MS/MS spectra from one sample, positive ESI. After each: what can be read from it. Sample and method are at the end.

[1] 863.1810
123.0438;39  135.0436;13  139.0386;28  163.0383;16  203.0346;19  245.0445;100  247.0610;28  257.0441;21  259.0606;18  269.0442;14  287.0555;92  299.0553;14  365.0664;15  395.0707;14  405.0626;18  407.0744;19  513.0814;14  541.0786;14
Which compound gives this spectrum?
Small ions: 139.0386 C7H7O3+, 123.0438 C7H7O2+. No formula scored well. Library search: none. Retention 3.9 min.

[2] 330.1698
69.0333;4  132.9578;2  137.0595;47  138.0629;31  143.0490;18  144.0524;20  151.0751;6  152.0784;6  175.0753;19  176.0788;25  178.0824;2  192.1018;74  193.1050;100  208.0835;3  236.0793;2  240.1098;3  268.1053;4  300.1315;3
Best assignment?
[M+H]+ of C19H23NO4; best candidate, uncertain: Reticuline, COc1ccc(CC2c3cc(O)c(OC)cc3CCN2C)cc1O. Some main peaks are unassigned, so the spectrum may be mixed. Retention 4.1 min.

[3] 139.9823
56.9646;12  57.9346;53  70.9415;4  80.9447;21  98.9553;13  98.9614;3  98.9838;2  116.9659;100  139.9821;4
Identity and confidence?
Likely inorganic or metal-containing ion. Retention 3.8 min.

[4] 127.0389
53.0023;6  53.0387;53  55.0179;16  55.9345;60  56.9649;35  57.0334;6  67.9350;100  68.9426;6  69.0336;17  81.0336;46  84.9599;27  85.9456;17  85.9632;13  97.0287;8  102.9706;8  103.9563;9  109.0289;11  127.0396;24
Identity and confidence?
Composition C6H7O3+; not identified further. May be an in-source fragment. Some main peaks are unassigned, so the spectrum may be mixed. Retention 3.7 min.

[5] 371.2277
83.0490;5[C5H7O+]  84.0647;4  89.0593;58[C4H9O2+ (*CCOCCO)]  101.0592;19[C5H9O2+]  111.0436;18[C6H7O2+]  121.0644;4[C8H9O+]  129.0542;10[C6H9O3+]  129.8958;4  133.0856;11[C6H13O3+ (*CCOCCOCCO)]  135.0437;100[C8H7O2+]  145.0639;4  147.0434;5[C9H7O2+]  151.0752;6[C9H11O2+]  163.0394;4  167.0700;9[C9H11O3+]  177.0911;9[C11H13O2+]  185.0831;4  333.8207;4
What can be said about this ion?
[M+H]+ of C16H34O9, probably Octaethylene glycol, OCCOCCOCCOCCOCCOCCOCCOCCO. Retention 3.8 min.
Candidates for C16H34O9 [M+H]+, with the chance of each: 72% Octaethylene glycol, OCCOCCOCCOCCOCCOCCOCCOCCO | 28% none of these

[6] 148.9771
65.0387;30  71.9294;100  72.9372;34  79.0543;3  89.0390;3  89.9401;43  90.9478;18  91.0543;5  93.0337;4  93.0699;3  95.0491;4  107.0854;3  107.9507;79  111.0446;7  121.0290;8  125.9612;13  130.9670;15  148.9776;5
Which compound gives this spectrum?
Likely inorganic or metal-containing ion. Retention 3.9 min.

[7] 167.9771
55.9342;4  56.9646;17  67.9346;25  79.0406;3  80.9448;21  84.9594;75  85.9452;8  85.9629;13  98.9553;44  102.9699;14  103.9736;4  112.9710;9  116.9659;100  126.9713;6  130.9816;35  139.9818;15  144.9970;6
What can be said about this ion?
Likely inorganic or metal-containing ion. Retention 4.1 min.

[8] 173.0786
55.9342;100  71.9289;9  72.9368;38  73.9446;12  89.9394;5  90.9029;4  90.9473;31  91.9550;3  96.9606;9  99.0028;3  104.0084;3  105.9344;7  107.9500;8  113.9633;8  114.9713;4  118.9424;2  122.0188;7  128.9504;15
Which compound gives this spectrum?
Likely inorganic or metal-containing ion. Retention 4.0 min.

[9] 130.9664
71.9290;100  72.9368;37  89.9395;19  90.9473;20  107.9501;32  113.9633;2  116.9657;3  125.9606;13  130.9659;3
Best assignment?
Likely inorganic or metal-containing ion. Retention 4.0 min.

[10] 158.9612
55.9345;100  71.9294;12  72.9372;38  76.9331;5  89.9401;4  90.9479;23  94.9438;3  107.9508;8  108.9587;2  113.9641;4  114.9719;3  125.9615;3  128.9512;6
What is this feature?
Likely inorganic or metal-containing ion. Retention 4.1 min.

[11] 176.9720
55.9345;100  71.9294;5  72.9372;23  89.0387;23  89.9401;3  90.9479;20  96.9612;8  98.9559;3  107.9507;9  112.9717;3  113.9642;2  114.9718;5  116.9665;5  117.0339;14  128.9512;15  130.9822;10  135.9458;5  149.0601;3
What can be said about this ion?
Likely inorganic or metal-containing ion. Retention 4.1 min.

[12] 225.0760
55.0542;7[C4H7+]  61.0396;5  65.0382;4  81.0696;4  91.0538;100[C7H7+ benzyl/tropylium]  95.0489;5[C6H7O+]  100.1118;5  107.0849;7[C8H11+]  115.9484;6  118.0410;6  119.0488;96[C8H7O+]  132.0206;4  146.0362;4  147.0437;65[C9H7O2+ coumaroyl acylium]  149.0228;9[C8H5O3+]  164.0466;7  175.0390;15[C10H7O3+]  192.0416;16[C10H8O4+•]
Best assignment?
[M+H]+ of C11H12O5, probably Sinapic acid, COc1cc(C=CC(=O)O)cc(OC)c1O. Likely class: Cinnamic acids and derivatives. Retention 3.9 min.
Candidates for C11H12O5 [M+H]+, with the chance of each: 77% Sinapic acid, COc1cc(C=CC(=O)O)cc(OC)c1O | 5% 3-(3,4-dihydroxy-5-methoxyphenyl)-2-methylprop-2-enoic acid, COc1cc(C=C(C)C(=O)O)cc(O)c1O | 4% 3-(4-hydroxy-2,5-dimethoxyphenyl)prop-2-enoic acid, COc1cc(C=CC(=O)O)c(OC)cc1O | 14% none of these

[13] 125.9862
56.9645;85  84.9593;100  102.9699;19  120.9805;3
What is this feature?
Likely inorganic or metal-containing ion. Retention 3.6 min.

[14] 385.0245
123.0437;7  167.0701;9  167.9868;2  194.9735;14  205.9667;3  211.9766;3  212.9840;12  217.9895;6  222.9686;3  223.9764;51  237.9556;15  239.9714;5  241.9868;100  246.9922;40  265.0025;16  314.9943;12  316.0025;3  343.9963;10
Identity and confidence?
Reads as iron adduct ion (FeC17H15NO6+). Retention 3.8 min.

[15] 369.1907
69.0331;19[C4H5O+]  85.0280;39[C4H5O2+]  95.0851;60[C7H11+]  107.0852;21[C8H11+]  119.0853;25[C9H11+]  133.1009;23[C10H13+]  147.1166;23[C11H15+]  149.0959;81[C10H13O+]  151.1115;51[C10H15O+]  161.1323;31[C12H17+]  163.1116;51[C11H15O+]  167.0701;24[C9H11O3+]  168.0736;24  171.1168;21[C13H15+]  174.1039;53[C12H14O+•]  189.1273;100[C13H17O+]  191.1429;26[C13H19O+]  207.1381;33[C13H19O2+]
Best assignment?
C19H29O7+; most likely C19H28O7 as [M+H]+. No structure assigned. Retention 4.0 min.

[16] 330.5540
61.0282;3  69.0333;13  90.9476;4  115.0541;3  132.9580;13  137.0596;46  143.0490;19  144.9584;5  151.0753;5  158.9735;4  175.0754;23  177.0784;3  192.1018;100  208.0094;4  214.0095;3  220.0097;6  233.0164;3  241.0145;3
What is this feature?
Small ions: 69.0333 C4H5O+. No formula scored well. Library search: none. Retention 4.1 min.

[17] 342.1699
191.0857;5[C15H11+]  207.0806;4[C15H11O+]  209.0963;6[C15H13O+]  219.0809;8  222.0680;6  233.0600;4  235.0759;5  237.0914;31  247.0757;4  265.0862;100[C17H13O3+]  267.1019;3  269.1177;3  279.1021;4  282.0891;23  284.1048;4  297.1125;55[C18H17O4+]  299.1283;8  342.1702;7[C20H24NO4+ precursor]
What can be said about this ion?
Composition C20H24NO4+; not identified further. Likely class: Aporphines. Retention 3.9 min.
Candidates for C20H23NO4 [M+H]+, with the chance of each: 30% Magnoflorine, COc1cc2c3c(c1[O-])-c1c(ccc(OC)c1O)CC3[N+](C)(C)CC2 | 70% none of these

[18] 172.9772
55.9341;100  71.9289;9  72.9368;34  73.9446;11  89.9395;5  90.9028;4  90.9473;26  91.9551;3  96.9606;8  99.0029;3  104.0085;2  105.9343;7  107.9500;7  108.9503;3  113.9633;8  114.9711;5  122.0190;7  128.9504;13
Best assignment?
Likely inorganic or metal-containing ion. Retention 4.0 min.

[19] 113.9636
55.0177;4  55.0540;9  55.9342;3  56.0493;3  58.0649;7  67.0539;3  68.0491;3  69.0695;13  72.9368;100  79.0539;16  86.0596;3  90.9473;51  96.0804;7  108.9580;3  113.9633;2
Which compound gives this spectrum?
Reads as iron adduct ion (FeC2H4NO+). Retention 4.1 min.

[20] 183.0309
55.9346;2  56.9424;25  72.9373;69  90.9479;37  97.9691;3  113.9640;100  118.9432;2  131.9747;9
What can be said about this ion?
Likely inorganic or metal-containing ion. Retention 3.8 min.

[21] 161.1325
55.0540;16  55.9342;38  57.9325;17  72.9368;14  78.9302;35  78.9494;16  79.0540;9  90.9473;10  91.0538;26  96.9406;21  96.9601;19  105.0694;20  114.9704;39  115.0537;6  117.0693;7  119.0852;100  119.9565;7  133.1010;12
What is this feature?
Composition C12H17+; not identified further. Some main peaks are unassigned, so the spectrum may be mixed. Retention 4.0 min.

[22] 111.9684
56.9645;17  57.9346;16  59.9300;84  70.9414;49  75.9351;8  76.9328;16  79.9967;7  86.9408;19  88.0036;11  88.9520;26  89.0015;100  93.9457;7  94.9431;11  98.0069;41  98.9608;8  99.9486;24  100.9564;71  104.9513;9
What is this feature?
Likely inorganic or metal-containing ion. Retention 4.0 min.

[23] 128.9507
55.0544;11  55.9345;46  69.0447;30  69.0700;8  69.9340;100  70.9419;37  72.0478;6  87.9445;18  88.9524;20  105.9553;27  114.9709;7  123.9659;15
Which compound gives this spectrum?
Likely inorganic or metal-containing ion. Retention 3.6 min.

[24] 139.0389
53.0384;15[C4H5+]  55.0176;36[C3H3O+]  55.0540;21[C4H7+]  55.9342;17  56.9346;7  56.9646;100  65.0383;77[C5H5+]  67.0175;24[C4H3O+]  67.0539;12[C5H7+]  68.9968;55[C3HO2+]  69.0332;11[C4H5O+]  71.0124;13[C3H3O2+]  72.9368;8  83.0488;25[C5H7O+]  93.0332;18[C6H5O+]  111.0437;56[C6H7O2+]  115.9697;7  139.0387;49[C7H7O3+ precursor]
Best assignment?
C7H7O3+; most likely C7H6O3 as [M+H]+. No structure assigned. Retention 3.8 min.
Candidates for C7H6O3 [M+H]+, with the chance of each: 8% O=c1ccc(O)ccc1O (in silico) | 7% O=c1ccc(O)cc(O)c1 (in silico) | 85% none of these

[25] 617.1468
347.0524;14[C18H12NaO6+]  377.0618;23[C19H14NaO7+]  407.0723;21[C20H16NaO8+]  431.0731;27[C24H15O8+]  437.0835;27[C21H18NaO9+]  449.0815;27[C22H18NaO9+]  461.0852;22[C25H17O9+]  467.0932;25[C22H20NaO10+]  479.0935;84  491.0937;32  497.1024;35[C23H22NaO11+]  509.1043;100  521.1002;14  527.1138;29[C24H24NaO12+]  545.1053;18  563.1167;44  581.1249;50  599.1371;61[C27H28NaO14+]
What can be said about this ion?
[M+Na]+ of C27H30O15, probably Vicenin 2, O=c1cc(-c2ccc(O)cc2)oc2c(C3OC(CO)C(O)C(O)C3O)c(O)c(C3OC(CO)C(O)C(O)C3O)c(O)c12. Likely class: Flavonoids. Retention 3.7 min.
Candidates for C27H30O15 [M+Na]+, with the chance of each: 80% Vicenin 2, O=c1cc(-c2ccc(O)cc2)oc2c(C3OC(CO)C(O)C(O)C3O)c(O)c(C3OC(CO)C(O)C(O)C3O)c(O)c12 | 4% O=c1c(-c2ccc(O)cc2)coc2c(C3OC(CO)C(O)C(O)C3O)c(O)c(C3OC(CO)C(O)C(O)C3O)c(O)c12 | 16% none of these

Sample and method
Organism: Piper arboreum
Run details: method: Orbitrap ID-X, LC-MS/MS
Study: MZmine-GNPS FBMN-IIMN Workshop Prague 2021 Raw and Processeed Data
MassIVE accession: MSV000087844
